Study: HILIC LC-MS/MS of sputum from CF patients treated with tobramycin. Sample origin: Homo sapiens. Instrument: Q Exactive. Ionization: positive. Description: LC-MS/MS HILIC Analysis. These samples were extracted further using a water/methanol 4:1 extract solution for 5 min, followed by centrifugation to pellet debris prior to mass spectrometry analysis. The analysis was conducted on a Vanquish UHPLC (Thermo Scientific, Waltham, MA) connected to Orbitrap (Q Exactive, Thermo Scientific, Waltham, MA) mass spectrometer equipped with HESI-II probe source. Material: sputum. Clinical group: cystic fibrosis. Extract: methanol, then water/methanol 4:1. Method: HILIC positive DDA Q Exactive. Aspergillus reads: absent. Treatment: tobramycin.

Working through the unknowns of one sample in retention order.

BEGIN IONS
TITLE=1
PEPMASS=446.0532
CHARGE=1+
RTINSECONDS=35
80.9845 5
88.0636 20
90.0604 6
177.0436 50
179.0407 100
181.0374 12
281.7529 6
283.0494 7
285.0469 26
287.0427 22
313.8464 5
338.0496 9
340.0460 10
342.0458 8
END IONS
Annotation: Formula: undetermined. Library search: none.

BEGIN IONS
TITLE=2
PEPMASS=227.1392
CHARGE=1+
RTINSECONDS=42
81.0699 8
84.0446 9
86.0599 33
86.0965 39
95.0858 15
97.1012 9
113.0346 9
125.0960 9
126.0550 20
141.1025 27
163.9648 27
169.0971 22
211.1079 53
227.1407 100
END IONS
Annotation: By mass alone: 141.1025 C7H13N2O+, 126.0550 C6H8NO2+, 125.0960 C8H13O+, 113.0346 C4H5N2O2+, 97.1012 C7H13+, 95.0858 C7H11+, 86.0965 C5H12N+, 86.0599 C4H8NO+, 84.0446 C4H6NO+, 81.0699 C6H9+. Possible markers: 86.0965 (leucine or isoleucine immonium), 84.0446 (glutamate or glutamine fragment). Tentative formulas, best first: C11H19N2O3+, score 0.35. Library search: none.

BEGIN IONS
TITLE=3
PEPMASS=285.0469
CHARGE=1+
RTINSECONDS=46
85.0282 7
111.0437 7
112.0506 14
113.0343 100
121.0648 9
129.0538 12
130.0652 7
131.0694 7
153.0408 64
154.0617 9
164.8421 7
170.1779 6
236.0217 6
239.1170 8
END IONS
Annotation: Tentative formulas, best first: C9H9N4O7+, score 0.66; C10H13N4O2S2+, score 0.15. If right, neutral C9H8N4O7, [M+H]+. Under C9H9N4O7+: peaks explained: 154.0617 C6H8N3O2+, 153.0408 C5H5N4O2+, 129.0538 C6H9O3+, 113.0343 C4H5N2O2+, 112.0506 C4H6N3O+, 111.0437 C6H7O2+, 85.0282 C4H5O2+. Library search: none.

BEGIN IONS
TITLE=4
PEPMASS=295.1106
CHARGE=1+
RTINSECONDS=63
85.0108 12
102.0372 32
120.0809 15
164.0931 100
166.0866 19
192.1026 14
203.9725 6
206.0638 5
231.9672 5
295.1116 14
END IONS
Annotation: By mass alone: 164.0931 C7H10N5+, 120.0809 C8H10N+. Possible markers: 120.0809 (phenylalanine immonium). Formula: undetermined. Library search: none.

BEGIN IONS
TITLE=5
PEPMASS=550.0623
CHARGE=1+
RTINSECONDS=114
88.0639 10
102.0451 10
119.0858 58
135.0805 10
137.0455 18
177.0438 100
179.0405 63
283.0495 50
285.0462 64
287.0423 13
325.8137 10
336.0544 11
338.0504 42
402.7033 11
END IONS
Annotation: By mass alone: 135.0805 C9H11O+, 119.0858 C9H11+. Formula: undetermined. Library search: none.

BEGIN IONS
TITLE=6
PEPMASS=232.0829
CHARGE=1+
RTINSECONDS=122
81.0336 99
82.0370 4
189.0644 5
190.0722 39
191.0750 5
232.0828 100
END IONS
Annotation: Precursor loses C2H2O to 190.0722. By mass alone: 81.0336 C5H5O+. Tentative formulas, best first: C10H18NOS2+, score 0.09. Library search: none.

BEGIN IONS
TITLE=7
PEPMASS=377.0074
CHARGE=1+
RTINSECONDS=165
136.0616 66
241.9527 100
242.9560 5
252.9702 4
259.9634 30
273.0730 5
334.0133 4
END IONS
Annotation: Reads as inorganic or metal-containing ion.

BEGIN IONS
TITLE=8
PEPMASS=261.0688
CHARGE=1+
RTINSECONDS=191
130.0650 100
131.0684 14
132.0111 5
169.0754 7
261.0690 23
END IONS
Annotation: Tentative formulas, best first: C13H13N2O2S+, score 0.78. Under C13H13N2O2S+: peaks explained: 169.0754 C11H9N2+, 132.0111 C4H6NO2S+, 130.0650 C9H8N+. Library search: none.

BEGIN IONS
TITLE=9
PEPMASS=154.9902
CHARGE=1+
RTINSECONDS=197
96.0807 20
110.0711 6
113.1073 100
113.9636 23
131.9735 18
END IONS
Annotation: Reads as inorganic or metal-containing ion. A better scan would help confirm this.

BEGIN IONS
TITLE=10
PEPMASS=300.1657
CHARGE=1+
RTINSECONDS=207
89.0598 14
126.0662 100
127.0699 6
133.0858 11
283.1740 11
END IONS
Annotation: By mass alone: 133.0858 C6H13O3+, 126.0662 C5H8N3O+, 89.0598 C4H9O2+. Formula: undetermined. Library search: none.

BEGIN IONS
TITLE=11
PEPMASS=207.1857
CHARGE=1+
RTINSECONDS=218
94.0653 17 C6H8N+ loss of C7H15N
99.0651 5
120.0808 38 C8H10N+ loss of C5H13N
121.0649 8
152.1438 5 C10H18N+ loss of C3H5N
164.1434 22 C11H18N+ loss of C2H5N
165.1133 9
165.1462 5
166.0485 4
166.0858 5
166.0978 9
190.1591 71 C13H20N+ loss of NH3
191.1631 8
207.1857 100 C13H23N2+ precursor
END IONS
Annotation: Ion C13H23N2+, likely [M+H]+ of C13H22N2; structure open.

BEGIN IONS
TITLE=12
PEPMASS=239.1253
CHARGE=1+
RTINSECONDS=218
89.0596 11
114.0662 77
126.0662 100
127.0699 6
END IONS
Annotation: By mass alone: 126.0662 C5H8N3O+, 114.0662 C4H8N3O+, 89.0596 C4H9O2+. Tentative formulas, best first: C9H15N6O2+, score 0.39. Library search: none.

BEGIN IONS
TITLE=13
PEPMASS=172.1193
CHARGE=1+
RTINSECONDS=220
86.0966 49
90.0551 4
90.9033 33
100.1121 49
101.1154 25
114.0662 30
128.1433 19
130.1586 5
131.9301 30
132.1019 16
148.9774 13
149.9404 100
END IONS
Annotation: By mass alone: 132.1019 C6H14NO2+, 114.0662 C4H8N3O+, 100.1121 C6H14N+. Formula: undetermined. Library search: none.

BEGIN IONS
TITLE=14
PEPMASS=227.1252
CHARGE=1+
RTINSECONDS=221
112.0504 9 C4H6N3O+ loss of C4H9N3O
114.0662 100 C4H8N3O+ loss of C4H7N3O
115.0698 7
116.9513 4
117.9587 8
119.9755 6
145.9532 6
163.9645 16
END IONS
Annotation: Ion formula probably C8H15N6O2+.

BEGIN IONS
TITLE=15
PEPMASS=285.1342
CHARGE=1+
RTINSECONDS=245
110.0713 56 C5H8N3+ loss of C10H9NO2
120.0806 11 C8H10N+ loss of C7H7N3O2
134.0563 5
138.0662 6 C6H8N3O+ loss of C9H9NO
166.0612 18 C7H8N3O2+ loss of C8H9N
212.1187 24 C13H14N3+ loss of C2H3NO2
240.2325 23
257.1403 20 C14H17N4O+ loss of CO
258.1412 5
268.1086 6 C15H14N3O2+ loss of NH3
285.1337 100 C15H17N4O2+ precursor
END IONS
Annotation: [M+H]+ of C15H16N4O2; a weak lead is CYCLO(-HIS-PHE), O=C1NC(Cc2cnc[nH]2)C(=O)NC1Cc1ccccc1 or something close to it. Class: Carboxylic acids and derivatives.
Chance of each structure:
  CYCLO(-HIS-PHE), O=C1NC(Cc2cnc[nH]2)C(=O)NC1Cc1ccccc1 as [M+H]+ (0.62)
  Phe-his, NC(Cc1ccccc1)C(=O)NC(Cc1cnc[nH]1)C(=O)O as [M+H-H2O]+ (0.07)
  not listed (0.31)

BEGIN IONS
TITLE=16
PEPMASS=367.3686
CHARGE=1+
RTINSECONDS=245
76.0445 5
84.0809 100 C5H10N+
97.9588 5
101.0600 11
255.7546 5
324.3258 76 C21H42NO+ loss of C2H5N
325.3293 23
END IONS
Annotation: Ion formula probably C23H47N2O+. This ion alone may not settle the call.

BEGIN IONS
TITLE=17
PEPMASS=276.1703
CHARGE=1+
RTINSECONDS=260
89.1074 79 C4H13N2+ loss of C11H9NO2
90.1106 4
138.0551 5 C7H8NO2+ loss of C8H14N2
160.0762 15 C10H10NO+ loss of C5H12N2O
188.0706 100 C11H10NO2+ loss of C4H12N2
189.0740 16
END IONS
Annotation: Ion formula probably C15H22N3O2+. Class: Carboxylic acids and derivatives. A better scan would help confirm this.
Chance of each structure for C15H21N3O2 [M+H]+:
  3-(4-aminobutyl)-6-benzylpiperazine-2,5-dione, NCCCCC1NC(=O)C(Cc2ccccc2)NC1=O (0.32)
  not listed (0.68)

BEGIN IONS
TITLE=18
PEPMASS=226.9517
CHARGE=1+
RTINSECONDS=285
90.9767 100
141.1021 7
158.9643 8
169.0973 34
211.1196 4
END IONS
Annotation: Formula: undetermined. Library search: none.

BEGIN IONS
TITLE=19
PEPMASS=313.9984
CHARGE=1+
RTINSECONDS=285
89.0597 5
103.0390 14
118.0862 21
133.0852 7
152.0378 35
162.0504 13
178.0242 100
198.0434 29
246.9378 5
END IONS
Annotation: By mass alone: 103.0390 C4H7O3+, 89.0597 C4H9O2+. Formula: undetermined. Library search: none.

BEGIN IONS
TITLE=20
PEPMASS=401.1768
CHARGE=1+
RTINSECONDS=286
126.0549 25 C6H8NO2+
138.0549 20 C7H8NO2+
144.0657 31 C6H10NO3+
168.0658 5 C8H10NO3+
186.0757 43 C8H12NO4+
193.9984 7
194.0220 5
204.0867 100 C8H14NO5+ loss of C6H15NO6
205.0896 6
222.0972 35 C8H16NO6+ loss of C6H13NO5
226.0699 4
286.0899 8
END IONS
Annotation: [M+NH4]+ of C14H25NO11; probably Glycan Lacto-N-biose, CC(=O)NC1C(O)OC(CO)C(O)C1OC1OC(CO)C(O)C(O)C1O or a near isomer. Class: Organooxygen compounds.
Chance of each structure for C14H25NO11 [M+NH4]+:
  Glycan Lacto-N-biose, CC(=O)NC1C(O)OC(CO)C(O)C1OC1OC(CO)C(O)C(O)C1O (0.47)
  Gal.beta.1-4GlcNAc, CC(=O)NC1C(O)OC(CO)C(OC2OC(CO)C(O)C(O)C2O)C1O (0.07)
  CC(=O)NC(C=O)C(OC1OC(CO)C(O)C(O)C1O)C(O)C(O)CO (0.07)
  CC(=O)NC1C(O)C(CO)OC(OC2(CO)OC(CO)C(O)C2O)C1O (0.05)
  beta-GalNAc-(1->4)-Gal, CC(=O)NC1C(OC2C(CO)OC(O)C(O)C2O)OC(CO)C(O)C1O (0.05)
  not listed (0.29)

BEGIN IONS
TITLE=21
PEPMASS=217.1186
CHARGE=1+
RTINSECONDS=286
98.9684 5
112.0757 100 C6H10NO+ loss of C3H7NO3
113.0792 11
115.0864 17 C5H11N2O+ loss of C4H6O3
130.0493 5 C5H8NO3+ loss of C4H9NO
139.8843 6
157.0972 12 C7H13N2O2+ loss of C2H4O2
175.1078 25 C7H15N2O3+ loss of C2H2O
176.0659 9
217.1222 5
END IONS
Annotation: Likely 2,5-Bis(acetylamino)pentanoic acid, CC(=O)NCCCC(NC(C)=O)C(=O)O (C9H16N2O4, [M+H]+). Class: Carboxylic acids and derivatives.
Chance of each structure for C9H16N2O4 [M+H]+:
  2,5-Bis(acetylamino)pentanoic acid, CC(=O)NCCCC(NC(C)=O)C(=O)O (0.85)
  not listed (0.15)

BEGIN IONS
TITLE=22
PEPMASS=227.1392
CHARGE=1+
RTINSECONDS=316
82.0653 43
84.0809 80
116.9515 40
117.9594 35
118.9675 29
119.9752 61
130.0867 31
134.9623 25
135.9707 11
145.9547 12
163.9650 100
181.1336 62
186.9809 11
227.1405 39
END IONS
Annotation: Ion formula probably C11H19N2O3+. This ion alone may not settle the call. Some main peaks are unassigned, so the spectrum may be mixed.

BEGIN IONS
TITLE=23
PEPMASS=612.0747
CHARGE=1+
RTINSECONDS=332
112.0505 100 C4H6N3O+
306.0475 17
318.0293 5
386.0149 10
END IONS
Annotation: Ion formula probably C18H24N5O15P2+. Class: Pyrimidine nucleotides.
Chance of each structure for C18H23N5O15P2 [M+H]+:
  Nc1ccn(C2OC3COP(=O)(O)OC4C(COP(=O)(O)OC3C2O)OC(n2ccc(=O)[nH]c2=O)C4O)c(=O)n1 (0.22)
  not listed (0.78)

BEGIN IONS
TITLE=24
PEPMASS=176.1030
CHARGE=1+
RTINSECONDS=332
113.0709 21 C5H9N2O+ loss of CH5NO2
114.0549 4 C5H8NO2+ loss of CH6N2O
115.0865 7 C5H11N2O+ loss of CH3NO2
118.0861 100 C5H12NO2+ loss of CH2N2O
119.0896 6
159.0764 36 C6H11N2O3+ loss of NH3
END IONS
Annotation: Likely Citrulline, NC(=O)NCCCC(N)C(=O)O (C6H13N3O3, [M+H]+). Class: Carboxylic acids and derivatives.
Chance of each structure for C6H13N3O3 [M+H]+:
  Citrulline, NC(=O)NCCCC(N)C(=O)O (0.86)
  not listed (0.14)

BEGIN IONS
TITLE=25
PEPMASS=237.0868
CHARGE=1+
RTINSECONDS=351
158.8920 2
173.0709 3 C10H9N2O+ loss of CH2O2 + H2O
191.0815 25 C10H11N2O2+ loss of CH2O2
195.0397 4 C8H7N2O4+ loss of C3H6
237.0869 100 C11H13N2O4+ precursor
END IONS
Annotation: Ion C11H13N2O4+, likely [M+H]+ of C11H12N2O4; structure open.
Chance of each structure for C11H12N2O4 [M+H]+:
  1-(4-nitrophenyl)pyrrolidine-2-carboxylic acid, O=C(O)C1CCCN1c1ccc([N+](=O)[O-])cc1 (0.24)
  not listed (0.76)

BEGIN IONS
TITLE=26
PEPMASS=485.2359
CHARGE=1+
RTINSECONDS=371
86.0601 10 C4H8NO+
103.8780 5
127.0866 26 C6H11N2O+
143.0819 8 C6H11N2O2+
155.0816 23 C7H11N2O2+
171.0760 11 C7H11N2O3+
187.1075 100 C8H15N2O3+
188.1104 9
225.0852 6
244.1299 30 C10H18N3O4+
259.9539 6
357.1782 43
358.1816 7
END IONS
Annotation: Ion C20H33N6O8+, likely [M+H]+ of C20H32N6O8; structure open. Class: Polypeptides.

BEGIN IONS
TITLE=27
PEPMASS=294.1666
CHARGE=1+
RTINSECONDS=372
110.0715 10 C5H8N3+ loss of C7H12N4O2
140.0813 6 C6H10N3O+ loss of C6H10N4O
198.0694 6
234.1352 12 C11H16N5O+ loss of CH4N2O
235.1185 58 C11H15N4O2+ loss of CH5N3
236.1216 7
268.9875 6
277.1396 36 C12H17N6O2+ loss of NH3
294.1658 100 C12H20N7O2+ precursor
END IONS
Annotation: Ion C12H20N7O2+, likely [M+H]+ of C12H19N7O2; structure open.
Chance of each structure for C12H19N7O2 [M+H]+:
  N=C(N)NCCCC1NC(=O)C(Cc2cnc[nH]2)NC1=O (in silico) (0.20)
  not listed (0.80)

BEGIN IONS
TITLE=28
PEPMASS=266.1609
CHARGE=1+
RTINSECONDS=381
84.0809 24 C5H10N+ loss of C7H10N4O2
110.0712 100 C5H8N3+ loss of C7H12N2O2
129.1019 45 C6H13N2O+ loss of C6H7N3O
133.0970 7 C5H13N2O2+ loss of C7H7N3
169.0949 18 C6H11N5O+•
203.0699 9
221.0804 5
221.1399 8
231.1236 8 C12H15N4O+ loss of H2O + NH3
248.1495 8 C12H18N5O+ loss of H2O
249.1342 55 C12H17N4O2+ loss of NH3
266.1606 60 C12H20N5O2+ precursor
END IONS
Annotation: Ion C12H20N5O2+, likely [M+H]+ of C12H19N5O2; structure open. Class: Carboxylic acids and derivatives.
Chance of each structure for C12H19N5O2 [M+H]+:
  NCCCCC1NC(=O)C(Cc2cnc[nH]2)NC1=O (in silico) (0.15)
  not listed (0.85)
